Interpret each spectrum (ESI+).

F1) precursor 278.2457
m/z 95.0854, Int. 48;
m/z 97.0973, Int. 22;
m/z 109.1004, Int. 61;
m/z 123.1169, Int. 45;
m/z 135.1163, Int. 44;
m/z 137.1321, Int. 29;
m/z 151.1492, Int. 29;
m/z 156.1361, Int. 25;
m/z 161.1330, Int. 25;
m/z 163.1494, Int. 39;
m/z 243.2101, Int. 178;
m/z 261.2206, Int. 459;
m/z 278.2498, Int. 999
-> Precursor loses NH3 to 261.2206, H2O + NH3 to 243.2101. Tentative formulas, best first: C18H32NO+ 0.88. If right, neutral C18H31NO, [M+H]+. If C18H32NO+: fragment formulas: 261.2206 C18H29O+, 243.2101 C18H27+, 161.1330 C12H17+, 137.1321 C10H17+, 135.1163 C10H15+, 123.1169 C9H15+, 109.1004 C8H13+, 95.0854 C7H11+. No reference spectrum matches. tR 1205 s.

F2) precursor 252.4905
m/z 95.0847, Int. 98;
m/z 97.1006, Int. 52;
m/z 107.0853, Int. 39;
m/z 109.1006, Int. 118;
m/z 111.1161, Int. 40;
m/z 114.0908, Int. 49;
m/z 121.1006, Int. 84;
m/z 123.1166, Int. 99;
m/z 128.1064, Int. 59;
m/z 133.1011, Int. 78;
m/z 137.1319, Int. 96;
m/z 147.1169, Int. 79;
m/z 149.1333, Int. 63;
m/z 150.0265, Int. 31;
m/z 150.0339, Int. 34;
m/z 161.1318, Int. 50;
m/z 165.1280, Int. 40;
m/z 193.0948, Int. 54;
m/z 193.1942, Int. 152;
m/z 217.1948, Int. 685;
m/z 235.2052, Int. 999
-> No confident formula. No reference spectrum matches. tR 1209 s.

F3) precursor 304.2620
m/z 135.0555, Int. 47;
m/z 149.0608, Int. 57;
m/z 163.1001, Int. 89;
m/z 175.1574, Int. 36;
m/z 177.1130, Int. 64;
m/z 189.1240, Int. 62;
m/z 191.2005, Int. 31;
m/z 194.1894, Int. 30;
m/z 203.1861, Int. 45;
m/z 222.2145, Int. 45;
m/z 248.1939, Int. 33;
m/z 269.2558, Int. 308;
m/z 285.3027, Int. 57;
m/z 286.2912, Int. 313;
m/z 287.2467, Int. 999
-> Ion formula probably C20H34NO+. Much of the strong signal is not assigned to this ion. tR 1216 s.

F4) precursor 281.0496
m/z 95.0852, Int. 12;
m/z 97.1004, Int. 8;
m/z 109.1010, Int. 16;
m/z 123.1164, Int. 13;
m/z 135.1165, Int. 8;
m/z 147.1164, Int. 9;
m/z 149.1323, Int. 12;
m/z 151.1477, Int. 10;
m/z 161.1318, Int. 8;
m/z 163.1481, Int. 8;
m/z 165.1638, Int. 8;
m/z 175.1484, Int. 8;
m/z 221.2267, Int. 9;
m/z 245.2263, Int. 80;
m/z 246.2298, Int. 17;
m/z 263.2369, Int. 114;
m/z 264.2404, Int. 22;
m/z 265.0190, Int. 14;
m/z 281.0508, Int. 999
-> No confident formula. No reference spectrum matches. tR 1228 s.

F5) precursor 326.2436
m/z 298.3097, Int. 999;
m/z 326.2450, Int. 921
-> Composition C20H33NNaO+; not identified further. This ion alone may not settle the call. tR 1230 s.

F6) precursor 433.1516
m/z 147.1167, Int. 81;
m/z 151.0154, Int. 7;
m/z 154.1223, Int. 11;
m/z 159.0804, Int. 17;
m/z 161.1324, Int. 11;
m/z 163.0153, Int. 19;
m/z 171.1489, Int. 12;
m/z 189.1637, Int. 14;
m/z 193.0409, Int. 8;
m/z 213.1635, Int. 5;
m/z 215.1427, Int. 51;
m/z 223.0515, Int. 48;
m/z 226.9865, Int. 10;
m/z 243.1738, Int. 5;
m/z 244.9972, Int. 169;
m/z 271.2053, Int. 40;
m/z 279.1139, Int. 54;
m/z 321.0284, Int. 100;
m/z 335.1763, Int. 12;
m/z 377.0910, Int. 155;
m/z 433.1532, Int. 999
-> Precursor loses C4H8 to 377.0910. Small ions: 171.1489 C9H19N2O+, 161.1324 C12H17+, 154.1223 C9H16NO+, 147.1167 C11H15+. Tentative formulas, best first: C24H27NaO4P+ 0.13. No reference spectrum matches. tR 1237 s.

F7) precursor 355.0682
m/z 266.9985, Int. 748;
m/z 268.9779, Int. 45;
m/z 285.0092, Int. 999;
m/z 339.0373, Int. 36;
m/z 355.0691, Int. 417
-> Likely siloxane background ion. Confidence 0.95. tR 1240 s.

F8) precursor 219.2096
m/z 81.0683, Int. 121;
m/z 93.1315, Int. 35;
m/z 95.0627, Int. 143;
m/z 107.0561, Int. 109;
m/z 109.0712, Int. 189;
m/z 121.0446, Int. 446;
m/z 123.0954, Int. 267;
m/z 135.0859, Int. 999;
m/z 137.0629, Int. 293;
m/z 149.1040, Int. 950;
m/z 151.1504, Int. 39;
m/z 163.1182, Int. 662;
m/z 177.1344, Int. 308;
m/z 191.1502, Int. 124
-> Composition C16H27+; not identified further. This scan alone may not settle the call. Much of the strong signal is not assigned to this ion. tR 1246 s.

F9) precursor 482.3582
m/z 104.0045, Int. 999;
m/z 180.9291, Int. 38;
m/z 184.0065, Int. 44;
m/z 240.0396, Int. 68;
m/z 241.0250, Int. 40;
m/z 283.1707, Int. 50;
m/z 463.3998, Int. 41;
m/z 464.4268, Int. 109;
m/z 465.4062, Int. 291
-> Composition C24H53NO6P+; not identified further. This scan alone may not settle the call. tR 1253 s.

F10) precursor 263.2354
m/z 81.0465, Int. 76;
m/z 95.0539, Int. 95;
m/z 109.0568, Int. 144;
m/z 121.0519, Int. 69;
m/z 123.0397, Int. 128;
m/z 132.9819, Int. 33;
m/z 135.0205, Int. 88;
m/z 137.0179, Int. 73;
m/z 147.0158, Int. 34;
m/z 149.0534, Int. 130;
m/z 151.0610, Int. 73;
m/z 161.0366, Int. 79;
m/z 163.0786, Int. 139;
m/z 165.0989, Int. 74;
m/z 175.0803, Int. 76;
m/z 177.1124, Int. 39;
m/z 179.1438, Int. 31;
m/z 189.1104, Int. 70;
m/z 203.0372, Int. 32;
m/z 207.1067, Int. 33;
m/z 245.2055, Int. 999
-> Composition C18H31O+; not identified further. This scan alone may not settle the call. Much of the strong signal is not assigned to this ion. tR 1264 s.

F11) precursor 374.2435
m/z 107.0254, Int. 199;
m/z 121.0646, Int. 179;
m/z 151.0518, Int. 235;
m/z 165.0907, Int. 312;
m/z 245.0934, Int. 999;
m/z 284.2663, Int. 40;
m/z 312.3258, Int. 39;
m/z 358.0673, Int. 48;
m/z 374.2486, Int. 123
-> Likely formula C20H33ClO3 ([M+NH4]+, ion C20H37ClNO3+). Confidence 0.75. tR 1267 s.
Ranked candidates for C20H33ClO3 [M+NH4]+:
  CC(C)(C)CC(C)(C)c1ccc(OCCOCCOCCCl)cc1 (0.25)
  something else (0.75)
Assigned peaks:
  374.2486 C20H37ClNO3+ precursor
  245.0934 C12H18ClO3+ (loss of C8H19N)
  165.0907 C10H13O2+
  151.0518 C6H12ClO2+
  121.0646 C8H9O+
  107.0254 C4H8ClO+

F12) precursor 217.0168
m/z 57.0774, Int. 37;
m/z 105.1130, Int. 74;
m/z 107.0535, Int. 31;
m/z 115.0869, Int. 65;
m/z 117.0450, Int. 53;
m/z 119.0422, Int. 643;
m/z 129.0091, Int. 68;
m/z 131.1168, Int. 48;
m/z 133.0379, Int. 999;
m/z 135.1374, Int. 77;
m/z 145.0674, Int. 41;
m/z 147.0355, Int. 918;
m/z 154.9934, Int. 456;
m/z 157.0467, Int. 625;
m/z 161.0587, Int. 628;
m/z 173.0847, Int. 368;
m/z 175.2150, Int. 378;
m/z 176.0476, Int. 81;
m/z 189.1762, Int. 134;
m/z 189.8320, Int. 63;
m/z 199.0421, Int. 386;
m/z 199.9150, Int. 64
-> Small ions: 117.0450 C7H5N2+. No confident formula. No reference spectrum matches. tR 1271 s.

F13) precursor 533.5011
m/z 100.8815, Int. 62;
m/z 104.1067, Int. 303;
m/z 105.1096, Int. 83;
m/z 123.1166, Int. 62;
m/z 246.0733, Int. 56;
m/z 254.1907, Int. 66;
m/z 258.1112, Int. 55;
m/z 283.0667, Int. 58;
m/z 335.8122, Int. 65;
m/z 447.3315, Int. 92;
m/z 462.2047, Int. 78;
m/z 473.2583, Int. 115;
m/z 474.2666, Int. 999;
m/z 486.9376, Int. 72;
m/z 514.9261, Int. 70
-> Small ions: 123.1166 C9H15+, 104.1067 C5H14NO+. Commonly read as 104.1067 (choline), though other structures fit. No confident formula. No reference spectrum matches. tR 1273 s.

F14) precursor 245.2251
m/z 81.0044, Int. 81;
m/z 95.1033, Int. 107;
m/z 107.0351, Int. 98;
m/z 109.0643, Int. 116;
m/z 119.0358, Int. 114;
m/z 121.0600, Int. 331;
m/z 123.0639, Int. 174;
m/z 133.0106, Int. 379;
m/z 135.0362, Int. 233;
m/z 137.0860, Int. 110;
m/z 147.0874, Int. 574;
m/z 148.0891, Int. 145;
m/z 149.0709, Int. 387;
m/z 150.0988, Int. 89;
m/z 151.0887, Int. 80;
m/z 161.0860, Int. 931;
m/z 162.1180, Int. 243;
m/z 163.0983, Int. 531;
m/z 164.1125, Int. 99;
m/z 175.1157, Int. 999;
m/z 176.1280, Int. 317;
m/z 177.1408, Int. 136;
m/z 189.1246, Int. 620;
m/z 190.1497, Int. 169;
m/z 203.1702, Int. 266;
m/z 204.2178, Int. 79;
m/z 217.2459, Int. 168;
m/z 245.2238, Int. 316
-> Ion formula probably C18H29+. This ion alone may not settle the call. Much of the strong signal is not assigned to this ion. tR 1275 s.

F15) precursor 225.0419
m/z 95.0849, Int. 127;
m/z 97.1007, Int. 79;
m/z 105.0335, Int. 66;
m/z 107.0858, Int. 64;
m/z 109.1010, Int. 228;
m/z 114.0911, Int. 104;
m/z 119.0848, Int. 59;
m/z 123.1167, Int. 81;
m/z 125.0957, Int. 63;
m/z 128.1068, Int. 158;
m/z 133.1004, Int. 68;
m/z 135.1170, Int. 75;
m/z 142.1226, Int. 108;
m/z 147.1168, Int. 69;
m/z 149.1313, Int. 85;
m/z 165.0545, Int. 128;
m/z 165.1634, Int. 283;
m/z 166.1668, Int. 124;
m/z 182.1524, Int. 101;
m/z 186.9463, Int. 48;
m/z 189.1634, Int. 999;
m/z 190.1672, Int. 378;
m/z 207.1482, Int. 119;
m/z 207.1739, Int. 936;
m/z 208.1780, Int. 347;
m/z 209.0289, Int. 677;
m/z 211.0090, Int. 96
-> No confident formula. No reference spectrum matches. tR 1276 s.

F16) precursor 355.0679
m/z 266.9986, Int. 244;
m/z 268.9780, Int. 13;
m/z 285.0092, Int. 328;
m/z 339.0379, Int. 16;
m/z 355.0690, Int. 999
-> Likely siloxane background ion. Confidence 0.95. tR 1311 s.

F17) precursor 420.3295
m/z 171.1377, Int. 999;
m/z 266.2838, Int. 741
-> Ion formula probably C22H46NO6+. Confidence 0.65. tR 1313 s.
Assigned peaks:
  266.2838 C18H36N+ (loss of C4H10O6)
  171.1377 C10H19O2+

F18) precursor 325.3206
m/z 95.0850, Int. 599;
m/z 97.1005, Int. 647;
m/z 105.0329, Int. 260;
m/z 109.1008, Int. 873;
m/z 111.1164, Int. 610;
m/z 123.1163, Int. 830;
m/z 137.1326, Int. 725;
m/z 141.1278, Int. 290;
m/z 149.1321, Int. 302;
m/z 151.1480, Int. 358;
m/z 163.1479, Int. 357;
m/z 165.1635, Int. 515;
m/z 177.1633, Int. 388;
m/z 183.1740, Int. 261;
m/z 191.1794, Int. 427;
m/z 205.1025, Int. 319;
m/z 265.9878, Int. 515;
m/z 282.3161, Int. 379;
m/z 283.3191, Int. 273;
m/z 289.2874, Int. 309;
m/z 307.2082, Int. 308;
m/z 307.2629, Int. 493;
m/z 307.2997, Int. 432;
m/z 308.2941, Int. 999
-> Ion formula probably C20H41N2O+. This scan alone may not settle the call. Confidence 0.78. tR 1319 s.
Assigned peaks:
  308.2941 C20H38NO+ (loss of NH3)
  282.3161 C19H40N+ (loss of HNCO)
  183.1740 C12H23O+ (loss of C8H18N2)
  177.1633 C13H21+ (loss of C7H20N2O)
  165.1635 C12H21+ (loss of C8H20N2O)
  163.1479 C12H19+ (loss of C8H22N2O)
  151.1480 C11H19+ (loss of C9H22N2O)
  149.1321 C11H17+ (loss of C9H24N2O)
  141.1278 C9H17O+ (loss of C11H24N2)
  137.1326 C10H17+ (loss of C10H24N2O)
  123.1163 C9H15+
  111.1164 C8H15+
  109.1008 C8H13+
  97.1005 C7H13+
  95.0850 C7H11+

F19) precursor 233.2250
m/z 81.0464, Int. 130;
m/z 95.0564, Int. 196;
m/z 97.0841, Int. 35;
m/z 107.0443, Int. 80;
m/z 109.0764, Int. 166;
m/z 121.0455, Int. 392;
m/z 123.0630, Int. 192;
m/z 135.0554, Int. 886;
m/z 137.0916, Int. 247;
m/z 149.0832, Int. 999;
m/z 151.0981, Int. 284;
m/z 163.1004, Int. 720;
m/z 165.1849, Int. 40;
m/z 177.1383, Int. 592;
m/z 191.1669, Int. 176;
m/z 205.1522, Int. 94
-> Composition C17H29+; not identified further. This scan alone may not settle the call. Much of the strong signal is not assigned to this ion. tR 1333 s.

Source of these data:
Sample origin: Homo sapiens
Acquired on: LTQ Orbitrap Velos
This injection: method: lipidomics, positive mode; material: Calu-3 2B4 cells; time: 7 hours; treatment: MERS-CoV delta35 mutant infection
Dataset: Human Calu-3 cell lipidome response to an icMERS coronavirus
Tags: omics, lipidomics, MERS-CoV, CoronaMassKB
